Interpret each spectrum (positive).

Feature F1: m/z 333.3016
• 82.0757:4
• 85.1019:22 <C6H13+>
• 89.0331:3
• 89.0597:100
• 99.1165:7 <C7H15+>
• 107.0713:8 <C4H11O3+>
• 113.1329:6 <C8H17+>
• 122.0109:3
• 127.1509:4
• 133.0856:30
• 149.0631:11
• 150.0600:5
• 151.0962:62 <C6H15O4+>
• 157.9731:3
• 189.0977:4
• 193.0851:4
• 221.0391:4
• 315.2016:3
• 327.7653:3
Interpretation: [M+H]+ of C19H40O4; a weak lead is 2-[2-(2-tridecoxyethoxy)ethoxy]ethanol, CCCCCCCCCCCCCOCCOCCOCCO or something close to it. Confidence 0.51. Elutes at 6.3 min.
Candidates for C19H40O4 [M+H]+, with the chance of each: 2-[2-(2-tridecoxyethoxy)ethoxy]ethanol, CCCCCCCCCCCCCOCCOCCOCCO: 0.41; not listed: 0.59

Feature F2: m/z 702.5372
• 85.0998:10
• 87.0462:8
• 89.0601:58 <C4H9O2+>
• 90.0645:7
• 99.1161:6 <C7H15+>
• 113.1328:6 <C8H17+>
• 117.0904:7 <C6H13O2+>
• 133.0860:81 <C6H13O3+>
• 135.0988:7
• 139.1487:5 <C10H19+>
• 175.0990:14 <C11H13NO+•>
• 177.1134:42 <C8H17O4+>
• 183.2112:12 <C13H27+>
• 205.1429:6 <C10H21O4+>
• 221.1397:22 <C10H21O5+>
• 227.1250:5
• 271.2699:11
• 315.2902:19 <C19H39O3+>
• 316.2936:9
• 371.2336:7
• 415.2545:5 <C18H39O10+>
• 459.2727:5
• 503.3113:29
• 504.3123:7
• 641.4883:7
• 685.5131:38 <C35H73O12+ (loss of NH3)>
• 686.5111:18
• 702.5386:100 <C35H76NO12+ precursor>
Interpretation: [M+NH4]+ of C35H72O12; a weak lead is CCCCCCCCCCCCCOCCOCCOCCOCCOCCOCCOCCOCCOCCOCCOCCO or something close to it. Class: Organooxygen compounds. Confidence 0.51. Elutes at 6.3 min.
Candidates for C35H72O12 [M+NH4]+, with the chance of each: CCCCCCCCCCCCCOCCOCCOCCOCCOCCOCCOCCOCCOCCOCCOCCO: 0.41; CC(C)CCCCCCCCCCOCCOCCOCCOCCOCCOCCOCCOCCOCCOCCOCCO: 0.07; not listed: 0.52

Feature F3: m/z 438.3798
• 85.1002:29
• 89.0602:90
• 99.0048:4
• 99.1158:8
• 111.1164:4 <C8H15+>
• 113.1320:12 <C8H17+>
• 117.0912:5 <C6H13O2+>
• 124.0818:3
• 127.1480:6 <C9H19+>
• 133.0867:89
• 134.0887:7
• 151.0951:4
• 155.1025:5
• 177.1118:40
• 178.1202:4
• 183.2092:11
• 195.1256:20
• 221.1361:5
• 236.2138:3
• 239.1507:100
• 240.1529:11
• 271.2699:7
• 377.3257:5 <C21H45O5+ (loss of C2H7NO)>
• 419.1244:3
• 421.3519:48 <C23H49O6+ (loss of NH3)>
• 422.3603:13
• 423.3661:6
• 436.2764:5
Interpretation: Ion C23H52NO6+, likely [M+NH4]+ of C23H48O6; structure open. Confidence 0.98. Elutes at 6.3 min.
Candidates for C23H48O6 [M+NH4]+, with the chance of each: 2-[2-[2-[2-(2-tridecoxyethoxy)ethoxy]ethoxy]ethoxy]ethanol, CCCCCCCCCCCCCOCCOCCOCCOCCOCCO: 0.30; not listed: 0.70

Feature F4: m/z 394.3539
• 85.1002:14
• 86.1002:3
• 89.0594:49
• 99.1183:5
• 101.0627:3
• 107.0704:7 <C4H11O3+>
• 107.0857:3
• 113.1341:8
• 115.9631:5
• 123.1166:4 <C9H15+>
• 127.1488:5 <C9H19+>
• 133.0866:37
• 134.0974:4
• 139.0048:3
• 141.1493:3
• 141.1706:3
• 151.0963:33 <C6H15O4+>
• 152.1021:5
• 177.1160:7
• 178.1167:5
• 183.2127:7
• 195.1230:100 <C8H19O5+>
• 196.1276:8
• 231.2207:4
• 333.2935:3
• 377.3283:34
• 378.3202:9
• 378.3459:6
Interpretation: Ion C21H48NO5+, likely [M+NH4]+ of C21H44O5; structure open. A better scan would help confirm this. Confidence 0.91. Elutes at 6.3 min.
Candidates for C21H44O5 [M+NH4]+, with the chance of each: 2-[2-[2-(2-tridecoxyethoxy)ethoxy]ethoxy]ethanol, CCCCCCCCCCCCCOCCOCCOCCOCCO: 0.12; 2-[2-[2-(2-tridecan-7-yloxyethoxy)ethoxy]ethoxy]ethanol, CCCCCCC(CCCCCC)OCCOCCOCCOCCO: 0.06; CCCCCCCCCCCC(C)OCCOCCOCCOCCO (in silico): 0.04; not listed: 0.78

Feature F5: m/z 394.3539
• 85.1010:16 <C6H13+>
• 89.0592:69
• 100.1175:4
• 107.0707:8 <C4H11O3+>
• 111.1152:3
• 113.1309:8
• 114.1386:3
• 125.0920:5
• 133.0856:43
• 134.0869:10
• 151.0986:22
• 157.1001:3
• 177.1108:14
• 183.0603:4
• 183.2104:9 <C13H27+>
• 195.1239:100 <C8H19O5+>
• 196.1249:14
• 197.1300:3
• 205.1271:4
• 211.0614:4
• 221.1708:4
• 223.1957:4
• 240.1003:4
• 255.0598:4
• 291.8532:4
• 369.6731:4
• 377.3289:44
• 378.3293:8
Interpretation: Ion C21H48NO5+, likely [M+NH4]+ of C21H44O5; structure open. A better scan would help confirm this. Confidence 0.91. Elutes at 6.3 min.
Candidates for C21H44O5 [M+NH4]+, with the chance of each: 2-[2-[2-(2-tridecoxyethoxy)ethoxy]ethoxy]ethanol, CCCCCCCCCCCCCOCCOCCOCCOCCO: 0.12; 2-[2-[2-(2-tridecan-7-yloxyethoxy)ethoxy]ethoxy]ethanol, CCCCCCC(CCCCCC)OCCOCCOCCOCCO: 0.06; CCCCCCCCCCCC(C)OCCOCCOCCOCCO (in silico): 0.04; not listed: 0.78

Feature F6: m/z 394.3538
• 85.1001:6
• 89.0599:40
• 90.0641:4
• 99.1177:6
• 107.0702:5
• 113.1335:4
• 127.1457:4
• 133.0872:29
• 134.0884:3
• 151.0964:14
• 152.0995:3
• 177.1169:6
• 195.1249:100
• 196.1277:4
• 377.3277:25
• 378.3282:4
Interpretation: Ion C21H48NO5+, likely [M+NH4]+ of C21H44O5; structure open. Elutes at 6.4 min.

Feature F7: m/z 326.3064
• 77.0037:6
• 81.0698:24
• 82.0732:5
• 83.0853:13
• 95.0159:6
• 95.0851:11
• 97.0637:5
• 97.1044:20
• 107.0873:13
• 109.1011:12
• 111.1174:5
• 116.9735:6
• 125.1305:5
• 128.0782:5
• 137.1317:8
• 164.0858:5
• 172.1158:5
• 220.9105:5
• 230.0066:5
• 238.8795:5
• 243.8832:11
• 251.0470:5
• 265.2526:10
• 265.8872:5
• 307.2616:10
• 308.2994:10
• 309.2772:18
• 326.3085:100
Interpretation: By mass alone: 111.1174 C8H15+, 109.1011 C8H13+, 83.0853 C6H11+, 81.0698 C6H9+. No formula scored well. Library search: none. Elutes at 6.4 min.

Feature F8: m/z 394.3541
• 81.0725:4
• 85.1004:16 <C6H13+>
• 89.0602:54
• 90.0674:5
• 97.1021:3
• 99.0793:4
• 107.0699:11 <C4H11O3+>
• 115.1094:4
• 122.1097:3
• 133.0865:61
• 134.0899:7
• 151.0964:32 <C6H15O4+>
• 163.1458:4
• 166.9985:5
• 177.1127:22
• 183.2122:12
• 184.9766:4
• 186.1357:4
• 189.1283:4
• 195.1241:100
• 196.1258:5
• 227.0999:4
• 230.1542:7
• 280.2367:5
• 315.2961:3
• 333.2971:5
• 377.3290:49
• 377.3927:4
Interpretation: Ion C21H48NO5+, likely [M+NH4]+ of C21H44O5; structure open. A better scan would help confirm this. Confidence 0.91. Elutes at 6.4 min.
Candidates for C21H44O5 [M+NH4]+, with the chance of each: 2-[2-[2-(2-tridecoxyethoxy)ethoxy]ethoxy]ethanol, CCCCCCCCCCCCCOCCOCCOCCOCCO: 0.12; 2-[2-[2-(2-tridecan-7-yloxyethoxy)ethoxy]ethoxy]ethanol, CCCCCCC(CCCCCC)OCCOCCOCCOCCO: 0.06; CCCCCCCCCCCC(C)OCCOCCOCCOCCO (in silico): 0.04; not listed: 0.78

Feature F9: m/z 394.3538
• 89.0594:56
• 107.0705:8 <C4H11O3+>
• 127.1474:4
• 133.0877:18
• 151.0969:18 <C6H15O4+>
• 177.1123:8
• 183.2079:6
• 195.1229:100 <C8H19O5+>
• 196.1306:9
• 377.3255:19
• 378.3332:6
Interpretation: Ion C21H48NO5+, likely [M+NH4]+ of C21H44O5; structure open. Class: Organooxygen compounds. Confidence 0.90. Elutes at 6.4 min.
Candidates for C21H44O5 [M+NH4]+, with the chance of each: 2-[2-[2-(2-tridecoxyethoxy)ethoxy]ethoxy]ethanol, CCCCCCCCCCCCCOCCOCCOCCOCCO: 0.25; 2-[2-[2-[2-(11-methyldodecoxy)ethoxy]ethoxy]ethoxy]ethanol, CC(C)CCCCCCCCCCOCCOCCOCCOCCO: 0.03; not listed: 0.72

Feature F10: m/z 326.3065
• 79.0544:2 <C6H7+>
• 81.0696:5 <C6H9+>
• 83.0860:8 <C6H11+>
• 85.1009:2 <C6H13+>
• 93.0693:2 <C7H9+>
• 95.0854:9 <C7H11+>
• 97.0652:1 <C6H9O+>
• 97.1016:5 <C7H13+>
• 107.0841:3
• 109.1006:3 <C8H13+>
• 111.0790:2
• 115.1138:1
• 119.0849:1 <C9H11+>
• 121.1011:6 <C9H13+>
• 123.1171:4 <C9H15+>
• 135.1178:5 <C10H15+>
• 137.1318:1 <C10H17+>
• 149.1315:1
• 151.1467:1
• 153.1304:1
• 165.1670:1
• 247.2457:6
• 265.2525:6 <C18H33O+ (loss of C2H7NO)>
• 266.2561:2
• 308.2968:9
• 309.2806:21
• 310.2803:3
• 326.3069:100 <C20H40NO2+ precursor>
Interpretation: Ion formula C20H40NO2+; adduct and structure open. Confidence 1.00. Elutes at 6.4 min.

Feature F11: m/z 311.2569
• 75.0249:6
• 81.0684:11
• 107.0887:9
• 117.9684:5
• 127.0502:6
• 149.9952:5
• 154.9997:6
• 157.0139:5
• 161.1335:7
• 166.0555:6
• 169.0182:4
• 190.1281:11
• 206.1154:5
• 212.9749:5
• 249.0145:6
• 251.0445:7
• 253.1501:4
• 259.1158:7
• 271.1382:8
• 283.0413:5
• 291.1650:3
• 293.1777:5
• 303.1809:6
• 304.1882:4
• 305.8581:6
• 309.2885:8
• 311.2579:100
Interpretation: Tentative composition C17H36NaO3+. Another ion of the same compound would help confirm this. Elutes at 6.4 min.

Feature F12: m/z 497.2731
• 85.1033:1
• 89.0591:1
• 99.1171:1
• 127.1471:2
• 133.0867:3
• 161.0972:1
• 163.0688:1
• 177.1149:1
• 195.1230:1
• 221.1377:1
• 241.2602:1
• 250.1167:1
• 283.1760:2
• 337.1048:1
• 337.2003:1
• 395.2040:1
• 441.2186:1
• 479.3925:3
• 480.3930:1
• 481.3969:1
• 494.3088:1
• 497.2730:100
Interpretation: Tentative composition C24H42NaO9+. Another ion of the same compound would help confirm this. Elutes at 6.5 min.

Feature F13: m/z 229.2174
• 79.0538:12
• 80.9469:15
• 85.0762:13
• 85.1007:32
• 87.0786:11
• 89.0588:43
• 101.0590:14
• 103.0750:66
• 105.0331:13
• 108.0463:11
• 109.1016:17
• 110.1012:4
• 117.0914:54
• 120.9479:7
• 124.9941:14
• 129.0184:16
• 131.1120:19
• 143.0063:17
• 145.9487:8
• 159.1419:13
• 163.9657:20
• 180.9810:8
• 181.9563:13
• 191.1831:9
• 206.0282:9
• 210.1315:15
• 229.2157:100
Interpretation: Ion C14H29O2+, likely [M+H]+ of C14H28O2; structure open. Elutes at 6.5 min.

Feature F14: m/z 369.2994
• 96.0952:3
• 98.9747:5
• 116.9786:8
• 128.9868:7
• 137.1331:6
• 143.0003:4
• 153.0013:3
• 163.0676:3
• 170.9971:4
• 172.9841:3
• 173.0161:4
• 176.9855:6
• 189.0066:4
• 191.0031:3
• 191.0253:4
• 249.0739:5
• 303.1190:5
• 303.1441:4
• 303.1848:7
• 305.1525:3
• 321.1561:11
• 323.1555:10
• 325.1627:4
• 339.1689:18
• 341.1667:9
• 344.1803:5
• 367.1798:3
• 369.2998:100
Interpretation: By mass alone: 137.1331 C10H17+. No formula scored well. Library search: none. Elutes at 6.5 min.

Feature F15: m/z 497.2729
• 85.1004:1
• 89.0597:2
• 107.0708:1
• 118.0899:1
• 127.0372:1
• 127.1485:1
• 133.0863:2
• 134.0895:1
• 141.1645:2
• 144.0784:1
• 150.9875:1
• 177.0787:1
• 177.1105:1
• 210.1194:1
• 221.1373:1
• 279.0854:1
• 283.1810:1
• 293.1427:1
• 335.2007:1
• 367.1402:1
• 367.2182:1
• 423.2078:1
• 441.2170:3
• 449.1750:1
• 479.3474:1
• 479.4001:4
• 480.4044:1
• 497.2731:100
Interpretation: Tentative composition C24H42NaO9+. Another ion of the same compound would help confirm this. Elutes at 6.5 min.

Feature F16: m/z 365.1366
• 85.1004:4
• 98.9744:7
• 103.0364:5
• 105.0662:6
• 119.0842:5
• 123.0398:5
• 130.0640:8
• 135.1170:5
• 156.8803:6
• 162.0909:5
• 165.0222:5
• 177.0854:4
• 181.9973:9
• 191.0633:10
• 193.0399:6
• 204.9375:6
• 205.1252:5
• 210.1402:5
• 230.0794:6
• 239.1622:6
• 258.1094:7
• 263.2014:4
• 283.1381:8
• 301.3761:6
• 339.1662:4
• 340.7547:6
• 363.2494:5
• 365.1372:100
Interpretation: Tentative composition C20H22NaO5+. A better scan would help confirm this. Elutes at 6.5 min.

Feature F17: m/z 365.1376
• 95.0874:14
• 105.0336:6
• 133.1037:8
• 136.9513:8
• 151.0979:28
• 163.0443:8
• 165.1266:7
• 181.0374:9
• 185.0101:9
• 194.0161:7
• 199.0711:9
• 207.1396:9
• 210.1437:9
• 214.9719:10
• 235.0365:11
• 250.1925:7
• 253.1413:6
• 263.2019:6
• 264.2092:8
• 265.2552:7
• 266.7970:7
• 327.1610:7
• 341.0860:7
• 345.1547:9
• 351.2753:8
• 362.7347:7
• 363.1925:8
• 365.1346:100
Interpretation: Tentative composition C20H22NaO5+. A better scan would help confirm this. Elutes at 6.5 min.

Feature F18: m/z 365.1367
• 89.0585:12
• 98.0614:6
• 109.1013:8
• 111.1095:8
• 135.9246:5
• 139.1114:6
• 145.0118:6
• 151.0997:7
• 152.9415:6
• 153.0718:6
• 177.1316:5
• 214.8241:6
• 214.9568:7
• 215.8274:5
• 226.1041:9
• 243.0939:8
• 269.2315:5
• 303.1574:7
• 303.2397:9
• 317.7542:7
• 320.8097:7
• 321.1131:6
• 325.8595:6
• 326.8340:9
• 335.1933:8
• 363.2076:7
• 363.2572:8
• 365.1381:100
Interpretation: Tentative composition C20H22NaO5+. A better scan would help confirm this. Elutes at 6.6 min.

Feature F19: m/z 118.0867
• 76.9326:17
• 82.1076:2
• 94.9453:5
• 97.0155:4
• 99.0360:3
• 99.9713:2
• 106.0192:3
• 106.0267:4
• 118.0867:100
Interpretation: Tentative composition C5H12NO2+. Elutes at 6.6 min.

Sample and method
Organism: Homo sapiens
Acquired on: maXis
Run details: material: stool; treatment: antibiotic use: <6 months; clinical group: rotavirus vaccine responder; cesarean delivery: Yes; extract: 90% ethanol
Title: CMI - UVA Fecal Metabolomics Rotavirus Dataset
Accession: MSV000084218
